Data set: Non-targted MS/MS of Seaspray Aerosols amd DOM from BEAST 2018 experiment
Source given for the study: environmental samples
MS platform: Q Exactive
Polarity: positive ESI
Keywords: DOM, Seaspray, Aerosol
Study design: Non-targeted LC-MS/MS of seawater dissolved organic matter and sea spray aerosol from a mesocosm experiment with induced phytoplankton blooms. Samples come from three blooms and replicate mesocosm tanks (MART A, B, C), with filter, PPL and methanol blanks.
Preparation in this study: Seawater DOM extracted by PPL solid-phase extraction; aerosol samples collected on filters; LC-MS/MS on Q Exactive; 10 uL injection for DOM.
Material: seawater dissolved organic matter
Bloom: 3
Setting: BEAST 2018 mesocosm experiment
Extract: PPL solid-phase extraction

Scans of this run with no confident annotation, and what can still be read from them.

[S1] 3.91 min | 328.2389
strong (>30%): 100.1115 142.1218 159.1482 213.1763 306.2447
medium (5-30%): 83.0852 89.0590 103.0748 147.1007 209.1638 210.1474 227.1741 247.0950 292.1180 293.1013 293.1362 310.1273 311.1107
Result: Fragments with one fitting formula: 159.1482 C8H19N2O+, 142.1218 C8H16NO+, 103.0748 C5H11O2+, 100.1115 C6H14N+, 89.0590 C4H9O2+, 83.0852 C6H11+.

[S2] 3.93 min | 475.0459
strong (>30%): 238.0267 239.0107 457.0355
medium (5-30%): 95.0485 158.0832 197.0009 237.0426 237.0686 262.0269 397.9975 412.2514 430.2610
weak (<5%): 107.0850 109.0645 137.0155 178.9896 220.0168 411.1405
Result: Neutral losses: H2O to 457.0355. Fragments with one fitting formula: 95.0485 C6H7O+.

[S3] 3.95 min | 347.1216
strong (>30%): 347.1205 [C17H19N2O6+ precursor]
medium (5-30%): 138.0540 [C7H8NO2+] 166.0486 [C8H8NO3+ (C9H11NO3 lost)] 182.0796 [C9H12NO3+ (C8H7NO3 lost)] 226.0854 [C14H12NO2+ (C3H7NO4 lost)] 241.0973 268.0954 [C16H14NO3+ (CH5NO3 lost)] 269.0912 [C15H13N2O3+ (C2H6O3 lost)] 283.1053 [C16H15N2O3+ (CH2O2 + H2O lost)] 286.1060 [C16H16NO4+ (CH3NO2 lost)] 287.1006 [C15H15N2O4+ (C2H4O2 lost)] 297.1218 301.1158 [C16H17N2O4+ (CH2O2 lost)] 311.1020 315.1313 319.1258 [C16H19N2O5+ (CO lost)] 329.1076 329.1409
Result: Ion C17H19N2O6+, likely [M+H]+ of C17H18N2O6; structure open. This scan alone may not settle the call.

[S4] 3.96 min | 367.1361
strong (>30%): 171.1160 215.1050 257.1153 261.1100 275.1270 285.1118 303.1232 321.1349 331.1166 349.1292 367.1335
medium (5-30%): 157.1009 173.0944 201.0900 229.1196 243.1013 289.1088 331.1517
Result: Fragments with one fitting formula: 171.1160 C13H15+.

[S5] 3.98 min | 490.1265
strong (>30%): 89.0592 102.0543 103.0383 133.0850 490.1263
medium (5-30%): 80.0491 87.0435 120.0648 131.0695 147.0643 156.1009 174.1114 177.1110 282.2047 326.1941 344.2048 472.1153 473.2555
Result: Formula candidates: C30H20NO6+ 0.37; C22H29KNO7S+ 0.33. Neutral losses: H2O to 472.1153. Fragments with one fitting formula: 174.1114 C8H16NO3+, 156.1009 C8H14NO2+, 147.0643 C6H11O4+, 133.0850 C6H13O3+, 131.0695 C6H11O3+, 120.0648 C4H10NO3+, 103.0383 C4H7O3+, 102.0543 C4H8NO2+, 89.0592 C4H9O2+, 87.0435 C4H7O2+, 80.0491 C5H6N+.

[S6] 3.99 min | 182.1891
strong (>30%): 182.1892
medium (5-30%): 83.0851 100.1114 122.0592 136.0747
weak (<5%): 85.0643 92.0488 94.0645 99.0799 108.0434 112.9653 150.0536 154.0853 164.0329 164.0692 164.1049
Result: The ion is C12H24N+.

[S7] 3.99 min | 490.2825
strong (>30%): 87.0435 [C4H7O2+] 89.0592 [C4H9O2+] 102.0543 [C4H8NO2+] 103.0383 [C4H7O3+] 133.0851 [C6H13O3+] 326.1942 [C17H28NO5+ (C3H16O7 lost)]
medium (5-30%): 80.0491 [C5H6N+] 109.0640 [C7H9O+] 120.0648 [C4H10NO3+] 131.0694 [C6H11O3+] 147.0640 [C6H11O4+] 156.1009 [C8H14NO2+] 174.1113 [C8H16NO3+] 177.1111 [C8H17O4+] 282.2050 344.2044 [C17H30NO6+ (C3H14O6 lost)] 472.1151 473.2575 [C20H41O12+ (NH3 lost)]
Result: Tentative composition C20H44NO12+.

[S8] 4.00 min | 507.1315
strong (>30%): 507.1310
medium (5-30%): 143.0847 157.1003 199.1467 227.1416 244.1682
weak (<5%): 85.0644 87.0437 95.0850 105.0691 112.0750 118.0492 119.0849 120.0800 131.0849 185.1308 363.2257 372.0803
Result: Fragments with one fitting formula: 157.1003 C12H13+, 143.0847 C11H11+, 131.0849 C10H11+, 120.0800 C8H10N+, 119.0849 C9H11+, 118.0492 C4H8NO3+, 112.0750 C6H10NO+, 105.0691 C8H9+, 95.0850 C7H11+, 87.0437 C4H7O2+, 85.0644 C5H9O+.
